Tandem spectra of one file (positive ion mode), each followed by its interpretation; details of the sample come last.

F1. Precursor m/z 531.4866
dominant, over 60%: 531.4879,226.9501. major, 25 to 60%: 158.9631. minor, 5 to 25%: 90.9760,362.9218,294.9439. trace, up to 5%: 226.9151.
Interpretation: The ion is C32H64N2NaO2+. This ion alone may not settle the call. Some main peaks are unassigned, so the spectrum may be mixed. RT = 9.7 min

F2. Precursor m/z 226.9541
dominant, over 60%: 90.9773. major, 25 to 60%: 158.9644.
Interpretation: Likely salt cluster ion: C3HO4F3Na3+. Confidence 0.97. RT = 9.6 min

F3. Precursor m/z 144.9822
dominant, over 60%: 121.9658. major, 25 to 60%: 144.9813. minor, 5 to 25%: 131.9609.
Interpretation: Reads as inorganic or metal-containing ion. Confidence 0.80. RT = 9.6 min

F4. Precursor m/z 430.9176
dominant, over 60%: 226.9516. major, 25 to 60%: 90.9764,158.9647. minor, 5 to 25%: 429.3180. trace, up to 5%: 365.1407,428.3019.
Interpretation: Reads as inorganic or metal-containing ion. Confidence 0.80. RT = 9.7 min

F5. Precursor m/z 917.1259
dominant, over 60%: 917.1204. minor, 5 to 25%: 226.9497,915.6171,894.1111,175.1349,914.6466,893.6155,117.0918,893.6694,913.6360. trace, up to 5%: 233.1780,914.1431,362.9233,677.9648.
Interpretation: By mass alone: 117.0918 C6H13O2+. RT = 9.5 min

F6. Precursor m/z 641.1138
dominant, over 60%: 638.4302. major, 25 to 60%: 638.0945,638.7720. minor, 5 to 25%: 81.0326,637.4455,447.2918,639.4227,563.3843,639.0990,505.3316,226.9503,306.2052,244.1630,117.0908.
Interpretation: Tentative composition C30H25O16+. A better scan would help confirm this. Some main peaks are unassigned, so the spectrum may be mixed. RT = 9.7 min

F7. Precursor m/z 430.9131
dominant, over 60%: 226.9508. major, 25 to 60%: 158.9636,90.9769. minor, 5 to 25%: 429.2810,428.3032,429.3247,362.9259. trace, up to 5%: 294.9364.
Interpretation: Reads as inorganic or metal-containing ion. Confidence 0.80. RT = 9.8 min

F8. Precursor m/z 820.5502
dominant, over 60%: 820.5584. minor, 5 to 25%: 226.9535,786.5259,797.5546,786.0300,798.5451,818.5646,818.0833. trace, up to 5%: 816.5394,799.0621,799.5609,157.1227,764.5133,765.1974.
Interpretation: By mass alone: 157.1227 C9H17O2+. RT = 9.6 min

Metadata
Sample origin: Homo sapiens
Instrument: maXis
Preparation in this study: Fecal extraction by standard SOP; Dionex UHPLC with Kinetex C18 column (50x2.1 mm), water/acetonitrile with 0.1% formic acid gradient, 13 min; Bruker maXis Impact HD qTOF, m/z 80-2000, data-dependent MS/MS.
Material: feces
Title: Danone fermentation study
MassIVE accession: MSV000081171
